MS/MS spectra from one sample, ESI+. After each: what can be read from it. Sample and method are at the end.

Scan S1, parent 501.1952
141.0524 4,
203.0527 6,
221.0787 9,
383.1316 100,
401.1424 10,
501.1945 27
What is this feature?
[M+Na]+ of C21H34O12; a weak lead is Kanokoside B, CC(C)CC(=O)OC1OC=C(COC2OC(CO)C(O)C(O)C2O)C2CC(O)C(O)(CO)C12 or something close to it. Likely class: Prenol lipids. Retention time: 126 s.
Assigned peaks: 141.0524 C5H10NaO3+; 203.0527 C6H12NaO6+; 221.0787 C10H14NaO4+; 383.1316 C16H24NaO9+; 401.1424 C16H26NaO10+; 501.1945 precursor

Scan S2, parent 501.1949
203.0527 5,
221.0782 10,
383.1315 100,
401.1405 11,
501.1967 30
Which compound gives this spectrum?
[M+Na]+ of C21H34O12; a weak lead is Kanokoside B, CC(C)CC(=O)OC1OC=C(COC2OC(CO)C(O)C(O)C2O)C2CC(O)C(O)(CO)C12 or something close to it. Likely class: Prenol lipids. Retention time: 118 s.
Assigned peaks: 203.0527 C6H12NaO6+; 221.0782 C10H14NaO4+; 383.1315 C16H24NaO9+; 401.1405 C16H26NaO10+; 501.1967 precursor

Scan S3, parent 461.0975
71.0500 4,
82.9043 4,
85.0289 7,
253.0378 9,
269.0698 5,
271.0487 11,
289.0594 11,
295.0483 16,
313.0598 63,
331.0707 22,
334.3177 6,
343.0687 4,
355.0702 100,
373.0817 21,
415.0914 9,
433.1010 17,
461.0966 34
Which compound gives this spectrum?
Likely metal adduct ion. Retention time: 118 s.

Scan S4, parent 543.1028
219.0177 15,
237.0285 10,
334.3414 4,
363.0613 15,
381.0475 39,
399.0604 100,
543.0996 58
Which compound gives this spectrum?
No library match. Candidate ion formulas, none certain: C24H25NaO11P+ 0.43; C19H29O14P2+ 0.25. Retention time: 126 s.

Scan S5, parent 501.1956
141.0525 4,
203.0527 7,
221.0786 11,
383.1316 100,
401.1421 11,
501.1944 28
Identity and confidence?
[M+Na]+ of C21H34O12; a weak lead is Kanokoside B, CC(C)CC(=O)OC1OC=C(COC2OC(CO)C(O)C(O)C2O)C2CC(O)C(O)(CO)C12 or something close to it. Retention time: 125 s.
Assigned peaks: 141.0525 C5H10NaO3+; 203.0527 C6H12NaO6+; 221.0786 C10H14NaO4+; 383.1316 C16H24NaO9+; 401.1421 C16H26NaO10+; 501.1944 precursor

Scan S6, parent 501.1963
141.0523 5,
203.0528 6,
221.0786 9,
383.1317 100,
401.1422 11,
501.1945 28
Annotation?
[M+Na]+ of C21H34O12; a weak lead is Kanokoside B, CC(C)CC(=O)OC1OC=C(COC2OC(CO)C(O)C(O)C2O)C2CC(O)C(O)(CO)C12 or something close to it. Retention time: 123 s.
Assigned peaks: 141.0523 C5H10NaO3+; 203.0528 C6H12NaO6+; 221.0786 C10H14NaO4+; 383.1317 C16H24NaO9+; 401.1422 C16H26NaO10+; 501.1945 precursor

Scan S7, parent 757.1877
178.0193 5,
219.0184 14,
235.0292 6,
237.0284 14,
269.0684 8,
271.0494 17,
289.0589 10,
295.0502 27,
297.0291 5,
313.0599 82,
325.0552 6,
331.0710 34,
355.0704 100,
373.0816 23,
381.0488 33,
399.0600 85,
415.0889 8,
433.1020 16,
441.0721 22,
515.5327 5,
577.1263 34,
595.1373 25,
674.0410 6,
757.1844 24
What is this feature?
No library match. No formula scored well. Losses from the precursor: C6H10O5 to 595.1373, C6H12O6 to 577.1263. Retention time: 121 s.

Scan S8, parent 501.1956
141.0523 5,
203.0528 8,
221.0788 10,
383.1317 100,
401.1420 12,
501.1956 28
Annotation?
[M+Na]+ of C21H34O12; a weak lead is Kanokoside B, CC(C)CC(=O)OC1OC=C(COC2OC(CO)C(O)C(O)C2O)C2CC(O)C(O)(CO)C12 or something close to it. Retention time: 120 s.
Assigned peaks: 141.0523 C5H10NaO3+; 203.0528 C6H12NaO6+; 221.0788 C10H14NaO4+; 383.1317 C16H24NaO9+; 401.1420 C16H26NaO10+; 501.1956 precursor

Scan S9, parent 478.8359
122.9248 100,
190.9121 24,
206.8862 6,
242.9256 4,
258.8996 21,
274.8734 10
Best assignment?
Likely inorganic or metal-containing ion. Retention time: 107 s.

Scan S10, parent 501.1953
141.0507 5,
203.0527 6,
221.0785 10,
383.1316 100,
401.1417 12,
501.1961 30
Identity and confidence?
[M+Na]+ of C21H34O12; a weak lead is Kanokoside B, CC(C)CC(=O)OC1OC=C(COC2OC(CO)C(O)C(O)C2O)C2CC(O)C(O)(CO)C12 or something close to it. Retention time: 119 s.
Assigned peaks: 203.0527 C6H12NaO6+; 221.0785 C10H14NaO4+; 383.1316 C16H24NaO9+; 401.1417 C16H26NaO10+; 501.1961 precursor

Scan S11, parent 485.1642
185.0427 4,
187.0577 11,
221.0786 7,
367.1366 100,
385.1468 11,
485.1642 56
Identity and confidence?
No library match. Candidate ion formulas, none certain: C20H30NaO12+ 0.33. Retention time: 120 s.

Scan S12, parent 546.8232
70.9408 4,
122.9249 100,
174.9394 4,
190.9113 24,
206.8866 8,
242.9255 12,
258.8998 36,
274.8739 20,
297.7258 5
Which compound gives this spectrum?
Likely inorganic or metal-containing ion. Retention time: 108 s.

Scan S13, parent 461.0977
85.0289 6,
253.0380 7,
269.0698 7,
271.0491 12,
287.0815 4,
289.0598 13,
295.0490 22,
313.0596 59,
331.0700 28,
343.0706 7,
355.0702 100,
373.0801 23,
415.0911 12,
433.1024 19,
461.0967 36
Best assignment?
Likely metal adduct ion. Retention time: 119 s.

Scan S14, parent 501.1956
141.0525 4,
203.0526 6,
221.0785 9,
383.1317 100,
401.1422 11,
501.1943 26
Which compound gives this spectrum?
[M+Na]+ of C21H34O12; a weak lead is Kanokoside B, CC(C)CC(=O)OC1OC=C(COC2OC(CO)C(O)C(O)C2O)C2CC(O)C(O)(CO)C12 or something close to it. Retention time: 127 s.
Assigned peaks: 141.0525 C5H10NaO3+; 203.0526 C6H12NaO6+; 221.0785 C10H14NaO4+; 383.1317 C16H24NaO9+; 401.1422 C16H26NaO10+; 501.1943 precursor

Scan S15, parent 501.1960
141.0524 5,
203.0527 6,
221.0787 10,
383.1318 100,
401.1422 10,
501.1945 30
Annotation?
[M+Na]+ of C21H34O12; a weak lead is Kanokoside B, CC(C)CC(=O)OC1OC=C(COC2OC(CO)C(O)C(O)C2O)C2CC(O)C(O)(CO)C12 or something close to it. Retention time: 121 s.
Assigned peaks: 141.0524 C5H10NaO3+; 203.0527 C6H12NaO6+; 221.0787 C10H14NaO4+; 383.1318 C16H24NaO9+; 401.1422 C16H26NaO10+; 501.1945 precursor

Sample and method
Sample origin: Penstemon hirsutus
Instrument: Orbitrap Fusion
Study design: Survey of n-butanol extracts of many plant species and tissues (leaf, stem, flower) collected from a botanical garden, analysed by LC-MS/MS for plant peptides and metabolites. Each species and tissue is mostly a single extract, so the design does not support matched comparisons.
Material: flower
Setting: botanical garden, adult live plants
Project: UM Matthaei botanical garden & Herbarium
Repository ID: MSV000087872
